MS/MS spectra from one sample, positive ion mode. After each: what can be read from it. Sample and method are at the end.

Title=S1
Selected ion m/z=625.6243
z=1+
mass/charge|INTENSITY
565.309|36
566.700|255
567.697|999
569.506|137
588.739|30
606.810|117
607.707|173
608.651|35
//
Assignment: Likely inorganic or metal-containing ion. Retention time: 3620 s.

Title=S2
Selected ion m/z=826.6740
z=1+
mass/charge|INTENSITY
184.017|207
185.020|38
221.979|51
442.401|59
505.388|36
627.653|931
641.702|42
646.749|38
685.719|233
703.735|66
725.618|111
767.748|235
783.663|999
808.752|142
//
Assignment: Best ion formula, uncertain: C48H92NO9+. This scan alone may not settle the call. Retention time: 3623 s.

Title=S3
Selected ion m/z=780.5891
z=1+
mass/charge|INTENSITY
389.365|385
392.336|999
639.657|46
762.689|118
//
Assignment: Best ion formula, uncertain: C45H83NO7P+. This scan alone may not settle the call. Retention time: 3627 s.

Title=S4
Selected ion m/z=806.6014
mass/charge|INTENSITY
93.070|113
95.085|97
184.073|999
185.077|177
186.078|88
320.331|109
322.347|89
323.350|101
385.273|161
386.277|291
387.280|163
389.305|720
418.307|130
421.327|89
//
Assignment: Best ion formula, uncertain: C47H85NO7P+. Retention time: 3628 s.

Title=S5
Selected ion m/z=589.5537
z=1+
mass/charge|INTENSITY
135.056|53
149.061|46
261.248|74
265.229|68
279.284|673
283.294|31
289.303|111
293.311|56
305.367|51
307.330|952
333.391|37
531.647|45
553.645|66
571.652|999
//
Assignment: The ion is C39H73O3+. This scan alone may not settle the call. Retention time: 3630 s.

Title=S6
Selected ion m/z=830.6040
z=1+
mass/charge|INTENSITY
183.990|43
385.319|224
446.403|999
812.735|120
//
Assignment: The ion is C49H85NO7P+. This scan alone may not settle the call. Retention time: 3635 s.

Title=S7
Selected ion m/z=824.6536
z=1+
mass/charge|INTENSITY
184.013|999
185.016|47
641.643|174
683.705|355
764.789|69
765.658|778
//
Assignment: Best ion formula, uncertain: C48H91NO7P+. This scan alone may not settle the call. Retention time: 3639 s.

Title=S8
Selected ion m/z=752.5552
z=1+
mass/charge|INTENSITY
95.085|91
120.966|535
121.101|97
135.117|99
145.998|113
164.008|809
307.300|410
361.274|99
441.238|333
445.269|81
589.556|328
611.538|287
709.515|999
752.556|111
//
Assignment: Losses from the precursor: C2H8NO4P to 611.538. Fragments with one fitting formula: 135.117 C10H15+, 121.101 C9H13+, 95.085 C7H11+. Formula: undetermined. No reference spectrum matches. Retention time: 3645 s.

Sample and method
Organism: Homo sapiens
Acquired on: LTQ Orbitrap Velos
Method: lipidomics, positive mode
Time: 12 hours
Treatment: MERS-CoV expressing RFP infection
Material: Calu-3 2B4 cells
Title: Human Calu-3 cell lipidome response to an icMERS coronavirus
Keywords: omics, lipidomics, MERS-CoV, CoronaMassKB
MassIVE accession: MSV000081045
